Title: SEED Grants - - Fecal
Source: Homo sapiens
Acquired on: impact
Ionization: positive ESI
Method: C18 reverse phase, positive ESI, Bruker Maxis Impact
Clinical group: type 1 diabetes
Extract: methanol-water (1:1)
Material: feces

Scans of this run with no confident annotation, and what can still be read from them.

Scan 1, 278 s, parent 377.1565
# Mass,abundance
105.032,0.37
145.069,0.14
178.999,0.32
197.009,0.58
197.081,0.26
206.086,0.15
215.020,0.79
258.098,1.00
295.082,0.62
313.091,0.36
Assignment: Ranked ion formulas (unconfirmed): C16H29N2O4S2+ (94% of fragment height).

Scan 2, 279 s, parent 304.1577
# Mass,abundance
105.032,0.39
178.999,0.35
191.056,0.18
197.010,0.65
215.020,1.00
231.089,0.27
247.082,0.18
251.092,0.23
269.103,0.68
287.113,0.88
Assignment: Likely calcium adduct ion: CaC16H26NO2+.

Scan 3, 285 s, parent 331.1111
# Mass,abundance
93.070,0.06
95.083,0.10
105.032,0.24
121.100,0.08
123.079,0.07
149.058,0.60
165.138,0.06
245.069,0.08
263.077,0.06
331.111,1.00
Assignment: Ranked ion formulas (unconfirmed): C11H20N2NaO8+ (83% of fragment height).

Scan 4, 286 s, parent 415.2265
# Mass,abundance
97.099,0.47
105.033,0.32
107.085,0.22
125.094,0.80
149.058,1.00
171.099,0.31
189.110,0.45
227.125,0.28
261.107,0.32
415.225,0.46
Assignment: No confident match or formula.

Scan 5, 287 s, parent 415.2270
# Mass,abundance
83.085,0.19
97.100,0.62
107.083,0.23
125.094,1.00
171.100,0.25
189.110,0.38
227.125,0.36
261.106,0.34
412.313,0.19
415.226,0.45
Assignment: By mass alone: 97.100 C7H13+, 83.085 C6H11+.

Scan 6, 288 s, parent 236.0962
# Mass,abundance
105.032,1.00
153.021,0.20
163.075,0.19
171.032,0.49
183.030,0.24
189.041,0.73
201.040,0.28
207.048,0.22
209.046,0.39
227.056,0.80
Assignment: No confident match or formula.

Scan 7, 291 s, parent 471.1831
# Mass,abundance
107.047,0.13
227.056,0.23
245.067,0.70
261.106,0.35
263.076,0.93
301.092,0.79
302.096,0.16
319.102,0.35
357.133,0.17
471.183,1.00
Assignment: Not annotated.

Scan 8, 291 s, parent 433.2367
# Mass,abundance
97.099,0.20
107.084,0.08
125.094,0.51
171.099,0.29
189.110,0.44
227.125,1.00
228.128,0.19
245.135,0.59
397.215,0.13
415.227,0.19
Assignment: Neutral losses: H2O to 415.227, 2 H2O to 397.215. By mass alone: 97.099 C7H13+.

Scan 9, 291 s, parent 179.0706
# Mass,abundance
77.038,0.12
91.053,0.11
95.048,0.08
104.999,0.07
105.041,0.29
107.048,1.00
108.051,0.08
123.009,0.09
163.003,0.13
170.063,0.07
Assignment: Ranked ion formulas (unconfirmed): C10H11O3+ (42% of fragment height). Top candidate: [M+H]+ of C10H10O3. Under C10H11O3+: fragments: 107.048 C7H7O+, 95.048 C6H7O+, 91.053 C7H7+, 77.038 C6H5+.

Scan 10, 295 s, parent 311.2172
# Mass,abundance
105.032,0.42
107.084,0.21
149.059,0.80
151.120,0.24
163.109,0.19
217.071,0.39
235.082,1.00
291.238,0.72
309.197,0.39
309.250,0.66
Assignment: No annotation.

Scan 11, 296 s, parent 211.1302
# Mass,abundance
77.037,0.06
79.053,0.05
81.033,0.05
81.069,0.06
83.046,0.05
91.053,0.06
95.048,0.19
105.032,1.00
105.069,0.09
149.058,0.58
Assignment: Ranked ion formulas (unconfirmed): C10H20NaO3+ (84% of fragment height).

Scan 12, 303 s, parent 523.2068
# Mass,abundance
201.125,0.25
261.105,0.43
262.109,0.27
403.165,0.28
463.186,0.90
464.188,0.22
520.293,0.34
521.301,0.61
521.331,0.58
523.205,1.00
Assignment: Neutral losses: C2H4O2 to 463.186.

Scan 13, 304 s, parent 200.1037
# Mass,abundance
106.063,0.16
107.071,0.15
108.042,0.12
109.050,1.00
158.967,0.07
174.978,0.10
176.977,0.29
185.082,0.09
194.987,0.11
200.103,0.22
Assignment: Best ion formula, uncertain: C8H14N3O3+. A better scan would help confirm this.
Assigned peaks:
107.071: C4H11O3+ loss of C4H3N3
200.103: precursor

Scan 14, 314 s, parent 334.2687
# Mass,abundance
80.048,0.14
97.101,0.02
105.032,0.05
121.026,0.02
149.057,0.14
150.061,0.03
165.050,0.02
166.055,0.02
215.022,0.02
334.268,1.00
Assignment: By mass alone: 97.101 C7H13+.

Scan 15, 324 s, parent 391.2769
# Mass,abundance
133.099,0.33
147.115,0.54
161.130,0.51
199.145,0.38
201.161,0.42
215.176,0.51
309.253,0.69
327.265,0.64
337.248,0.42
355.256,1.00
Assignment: Ranked ion formulas (unconfirmed): C19H39N2O6+ (86% of fragment height). Neutral losses: 2 H2O to 355.256, 3 H2O to 337.248.

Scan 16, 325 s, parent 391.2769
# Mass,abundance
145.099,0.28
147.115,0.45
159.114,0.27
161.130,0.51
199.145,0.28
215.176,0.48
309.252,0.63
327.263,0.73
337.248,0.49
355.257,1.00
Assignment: Ranked ion formulas (unconfirmed): C19H39N2O6+ (88% of fragment height). Neutral losses: 2 H2O to 355.257, 3 H2O to 337.248, CH2O2 + H2O to 327.263.

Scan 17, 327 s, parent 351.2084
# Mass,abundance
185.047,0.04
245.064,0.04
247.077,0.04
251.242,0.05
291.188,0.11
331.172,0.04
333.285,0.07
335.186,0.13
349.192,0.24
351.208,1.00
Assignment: Neutral losses: C2H4O2 to 291.188.

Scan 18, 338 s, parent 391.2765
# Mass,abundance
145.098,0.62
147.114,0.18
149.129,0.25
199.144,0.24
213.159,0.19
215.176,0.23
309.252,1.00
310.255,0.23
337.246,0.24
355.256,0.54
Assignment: Neutral losses: 2 H2O to 355.256, 3 H2O to 337.246.

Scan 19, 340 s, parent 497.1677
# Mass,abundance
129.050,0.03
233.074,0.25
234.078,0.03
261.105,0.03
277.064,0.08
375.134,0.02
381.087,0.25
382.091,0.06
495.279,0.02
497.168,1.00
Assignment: Best ion formula, uncertain: C21H30NaO12+. The call may need more than this one scan.

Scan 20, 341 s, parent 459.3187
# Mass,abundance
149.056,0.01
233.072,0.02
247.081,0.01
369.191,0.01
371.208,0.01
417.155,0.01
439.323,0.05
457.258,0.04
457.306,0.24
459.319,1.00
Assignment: Ranked ion formulas (unconfirmed): C22H43N4O6+ (54% of fragment height).

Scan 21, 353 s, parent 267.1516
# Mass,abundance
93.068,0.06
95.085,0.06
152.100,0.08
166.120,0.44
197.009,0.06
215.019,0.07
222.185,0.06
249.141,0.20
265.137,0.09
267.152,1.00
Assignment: Neutral losses: H2O to 249.141.

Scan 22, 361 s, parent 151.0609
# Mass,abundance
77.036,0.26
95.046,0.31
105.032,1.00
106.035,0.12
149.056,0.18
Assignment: C6H7N4O+; most likely C6H6N4O as [M+H]+. No structure assigned. A better scan would help confirm this.

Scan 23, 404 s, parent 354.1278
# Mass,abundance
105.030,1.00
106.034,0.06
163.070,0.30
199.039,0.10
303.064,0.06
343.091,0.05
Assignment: Ranked ion formulas (unconfirmed): C16H21FN3O3S+ (81% of fragment height).

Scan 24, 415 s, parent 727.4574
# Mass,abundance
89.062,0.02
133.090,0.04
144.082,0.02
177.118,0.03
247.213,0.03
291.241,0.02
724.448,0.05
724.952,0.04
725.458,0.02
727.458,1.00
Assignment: Best ion formula, uncertain: C37H68NaO12+. This ion alone may not settle the call.

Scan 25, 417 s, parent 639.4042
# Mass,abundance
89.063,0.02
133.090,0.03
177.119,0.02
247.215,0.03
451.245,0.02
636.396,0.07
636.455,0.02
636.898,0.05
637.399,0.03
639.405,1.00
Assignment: Best ion formula, uncertain: C33H60NaO10+. This ion alone may not settle the call.

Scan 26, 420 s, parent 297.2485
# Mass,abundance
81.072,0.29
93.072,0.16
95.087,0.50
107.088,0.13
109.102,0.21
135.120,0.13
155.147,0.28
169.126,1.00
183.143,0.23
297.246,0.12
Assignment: By mass alone: 95.087 C7H11+, 81.072 C6H9+.

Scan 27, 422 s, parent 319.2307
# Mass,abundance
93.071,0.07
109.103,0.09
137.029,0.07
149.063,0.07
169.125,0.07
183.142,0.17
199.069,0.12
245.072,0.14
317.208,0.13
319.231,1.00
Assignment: Best ion formula, uncertain: C20H31O3+. A better scan would help confirm this.

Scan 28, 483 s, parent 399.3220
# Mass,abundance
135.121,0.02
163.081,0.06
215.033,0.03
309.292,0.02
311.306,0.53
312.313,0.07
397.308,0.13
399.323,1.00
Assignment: Ranked ion formulas (unconfirmed): C22H43N2O4+ (76% of fragment height). Top candidate: [M+H]+ of C22H42N2O4. Under C22H43N2O4+: fragments: 311.306 C19H39N2O+, 309.292 C19H37N2O+.

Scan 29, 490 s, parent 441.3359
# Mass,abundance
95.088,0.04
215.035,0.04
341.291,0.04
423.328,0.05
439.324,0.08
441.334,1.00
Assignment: Best ion formula, uncertain: C29H45O3+.

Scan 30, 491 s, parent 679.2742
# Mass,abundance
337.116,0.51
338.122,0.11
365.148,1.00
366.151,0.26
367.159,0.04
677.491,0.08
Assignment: Ranked ion formulas (unconfirmed): C37H43O12+ (72% of fragment height).

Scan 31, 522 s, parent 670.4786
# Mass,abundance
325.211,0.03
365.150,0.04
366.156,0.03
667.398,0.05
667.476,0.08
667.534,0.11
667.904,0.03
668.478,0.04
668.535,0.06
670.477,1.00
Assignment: Best ion formula, uncertain: C35H70NNaO7P+. This ion alone may not settle the call.

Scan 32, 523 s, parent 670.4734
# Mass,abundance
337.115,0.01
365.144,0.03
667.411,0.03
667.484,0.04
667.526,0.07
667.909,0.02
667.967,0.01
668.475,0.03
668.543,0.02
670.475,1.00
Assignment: Best ion formula, uncertain: C35H70NNaO7P+. This ion alone may not settle the call.

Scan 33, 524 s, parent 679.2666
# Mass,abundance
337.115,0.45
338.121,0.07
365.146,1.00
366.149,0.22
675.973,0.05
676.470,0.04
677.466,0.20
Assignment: Ranked ion formulas (unconfirmed): C33H43O15+ (62% of fragment height).

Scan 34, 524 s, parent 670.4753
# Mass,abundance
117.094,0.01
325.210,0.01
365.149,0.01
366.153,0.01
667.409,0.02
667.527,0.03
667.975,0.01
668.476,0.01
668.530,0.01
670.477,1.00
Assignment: Best ion formula, uncertain: C35H70NNaO7P+. This ion alone may not settle the call.
